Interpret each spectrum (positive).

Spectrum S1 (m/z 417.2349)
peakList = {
    215.1428: (111, "C15H19O+"),
    197.0810: 260,
    171.1158: (91, "C13H15+"),
    156.0768: (90, "C6H10N3O2+"),
    143.1180: (113, "C7H15N2O+"),
    136.0757: (115, "C8H10NO+"),
    129.1023: (95, "C6H13N2O+"),
    126.0221: 421,
    120.0809: (654, "C8H10N+"),
    120.0672: (103, "C7H8N2+•"),
    116.0707: (93, "C5H10NO2+"),
    110.0714: (128, "C5H8N3+"),
    86.0965: (999, "C5H12N+"),
    84.0808: (118, "C5H10N+"),
    84.0445: (144, "C4H6NO+"),
    74.0602: (130, "C3H8NO+"),
    72.0810: (612, "C4H10N+"),
    70.0654: (637, "C4H8N+")
}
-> Ion formula probably C18H33N4O7+. Observed at 2.7 min.

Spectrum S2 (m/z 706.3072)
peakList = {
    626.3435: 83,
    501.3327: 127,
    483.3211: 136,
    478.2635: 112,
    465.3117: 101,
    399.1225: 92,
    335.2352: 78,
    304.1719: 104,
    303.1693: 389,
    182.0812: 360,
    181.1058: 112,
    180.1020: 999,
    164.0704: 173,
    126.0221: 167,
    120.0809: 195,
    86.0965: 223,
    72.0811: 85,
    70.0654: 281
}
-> Low-mass fragments fit 120.0809 C8H10N+, 86.0965 C5H12N+, 72.0811 C4H10N+, 70.0654 C4H8N+. Commonly read as 120.0809 (phenylalanine immonium), 86.0965 (leucine or isoleucine immonium), 70.0654 (proline immonium), though other structures fit. Observed at 2.7 min.

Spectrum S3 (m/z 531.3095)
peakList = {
    496.2725: (144, "C26H42NO6S+ (loss of H2O + NH3)"),
    479.2654: 232,
    478.2621: (708, "C26H40NO5S+ (loss of 2 H2O + NH3)"),
    461.2549: 180,
    460.2517: (562, "C26H38NO4S+ (loss of H9NO3)"),
    353.2474: 198,
    336.2395: 234,
    335.2362: 999,
    317.2257: 259,
    253.1583: 188,
    235.1479: 156,
    227.1429: (196, "C16H19O+"),
    211.1480: (115, "C16H19+"),
    208.0638: (449, "C7H14NO4S+"),
    126.0220: (851, "C2H8NO3S+"),
    86.0964: (712, "C5H12N+"),
    72.0809: (162, "C4H10N+"),
    70.0654: (252, "C4H8N+")
}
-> [M+NH4]+ of C26H43NO7S; a weak lead is 7-oxo-taurodeoxycholate, CC(CCC(=O)NCCS(=O)(=O)O)C1CCC2C3C(=O)CC4CC(O)CCC4(C)C3CC(O)C12C or something close to it. Class: Steroids and steroid derivatives. Observed at 2.8 min.
Structure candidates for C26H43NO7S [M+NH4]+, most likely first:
  7-oxo-taurodeoxycholate, CC(CCC(=O)NCCS(=O)(=O)O)C1CCC2C3C(=O)CC4CC(O)CCC4(C)C3CC(O)C12C, p=39%
  none of these, p=61%

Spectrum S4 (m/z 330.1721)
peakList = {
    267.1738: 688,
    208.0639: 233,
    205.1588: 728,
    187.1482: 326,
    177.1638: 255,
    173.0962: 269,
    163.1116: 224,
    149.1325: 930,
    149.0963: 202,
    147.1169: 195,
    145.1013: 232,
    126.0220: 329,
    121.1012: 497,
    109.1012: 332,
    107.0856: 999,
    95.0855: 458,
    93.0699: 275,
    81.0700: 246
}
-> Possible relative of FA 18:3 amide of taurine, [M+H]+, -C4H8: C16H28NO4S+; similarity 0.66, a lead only. Ranked ion formulas (unconfirmed): C19H25ClN3+ (score 0.50, explains 100%); C16H28NO4S+ (score 0.16, explains 93%); C19H24NO4+ (score 0.12, explains 91%). If right, neutral C19H24ClN3, [M+H]+. Under C19H25ClN3+: peaks explained: 208.0639 C10H11ClN3+, 187.1482 C14H19+, 177.1638 C13H21+, 149.1325 C11H17+, 147.1169 C11H15+, 145.1013 C11H13+, 121.1012 C9H13+, 109.1012 C8H13+, 107.0856 C8H11+, 95.0855 C7H11+, 93.0699 C7H9+, 81.0700 C6H9+. Observed at 2.8 min.

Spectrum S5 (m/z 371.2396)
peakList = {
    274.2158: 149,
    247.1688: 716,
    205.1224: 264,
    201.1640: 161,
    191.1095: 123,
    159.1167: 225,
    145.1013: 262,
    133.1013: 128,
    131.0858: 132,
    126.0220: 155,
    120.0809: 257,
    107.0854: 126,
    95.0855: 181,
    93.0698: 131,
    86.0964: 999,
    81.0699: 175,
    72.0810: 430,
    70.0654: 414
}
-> Low-mass fragments fit 159.1167 C12H15+, 145.1013 C11H13+, 133.1013 C10H13+, 131.0858 C10H11+, 120.0809 C8H10N+, 107.0854 C8H11+, 95.0855 C7H11+, 93.0698 C7H9+, 86.0964 C5H12N+, 81.0699 C6H9+, 72.0810 C4H10N+, 70.0654 C4H8N+. Commonly read as 120.0809 (phenylalanine immonium), 86.0964 (leucine or isoleucine immonium), 70.0654 (proline immonium), though other structures fit. Observed at 2.9 min.

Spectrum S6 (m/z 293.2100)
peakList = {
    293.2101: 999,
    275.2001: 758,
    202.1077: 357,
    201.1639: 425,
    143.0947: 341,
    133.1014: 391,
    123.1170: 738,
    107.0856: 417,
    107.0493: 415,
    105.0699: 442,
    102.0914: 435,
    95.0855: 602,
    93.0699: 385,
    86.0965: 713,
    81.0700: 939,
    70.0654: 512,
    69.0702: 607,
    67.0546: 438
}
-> Precursor loses H2O to 275.2001. Low-mass fragments fit 133.1014 C10H13+, 123.1170 C9H15+, 107.0856 C8H11+, 105.0699 C8H9+, 95.0855 C7H11+, 93.0699 C7H9+, 86.0965 C5H12N+, 81.0700 C6H9+, 70.0654 C4H8N+, 69.0702 C5H9+, 67.0546 C5H7+. Commonly read as 86.0965 (leucine or isoleucine immonium), 70.0654 (proline immonium), though other structures fit. Observed at 3.0 min.

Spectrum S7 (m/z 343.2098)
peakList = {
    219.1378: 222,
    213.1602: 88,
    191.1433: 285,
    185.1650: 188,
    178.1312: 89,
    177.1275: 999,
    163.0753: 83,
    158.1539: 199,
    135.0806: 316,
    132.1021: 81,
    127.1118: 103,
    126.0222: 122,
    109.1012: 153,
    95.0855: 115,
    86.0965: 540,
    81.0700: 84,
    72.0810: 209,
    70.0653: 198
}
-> Low-mass fragments fit 109.1012 C8H13+, 95.0855 C7H11+, 86.0965 C5H12N+, 81.0700 C6H9+, 72.0810 C4H10N+, 70.0653 C4H8N+. Commonly read as 86.0965 (leucine or isoleucine immonium), 70.0653 (proline immonium), though other structures fit. Observed at 3.0 min.

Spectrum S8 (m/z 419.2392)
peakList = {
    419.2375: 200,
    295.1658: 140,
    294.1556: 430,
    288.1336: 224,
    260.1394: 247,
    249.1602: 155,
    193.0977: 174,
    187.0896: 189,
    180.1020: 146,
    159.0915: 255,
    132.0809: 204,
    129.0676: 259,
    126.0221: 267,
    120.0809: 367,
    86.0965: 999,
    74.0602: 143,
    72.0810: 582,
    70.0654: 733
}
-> Low-mass fragments fit 159.0915 C10H11N2+, 132.0809 C9H10N+, 120.0809 C8H10N+, 86.0965 C5H12N+, 74.0602 C3H8NO+, 72.0810 C4H10N+, 70.0654 C4H8N+. Commonly read as 159.0915 (tryptophan immonium), 120.0809 (phenylalanine immonium), 86.0965 (leucine or isoleucine immonium), though other structures fit. Observed at 3.0 min.

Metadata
Organism or sample type: Mus musculus
Acquired on: Q-Exactive
Preparation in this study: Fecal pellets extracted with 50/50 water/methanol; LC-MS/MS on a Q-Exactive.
Genotype: LDLR knockout
Setting: On counter
Extract: 50/50 water/methanol
Cage: 3
Material: feces
Latitude and longitude as deposited: 32.84 N, 117.26 W
Treatment: room air control
Medium: high-fat diet
Time: collection 13
Dose: 8 weeks
Title: Mouse Fecal Metabolites
Repository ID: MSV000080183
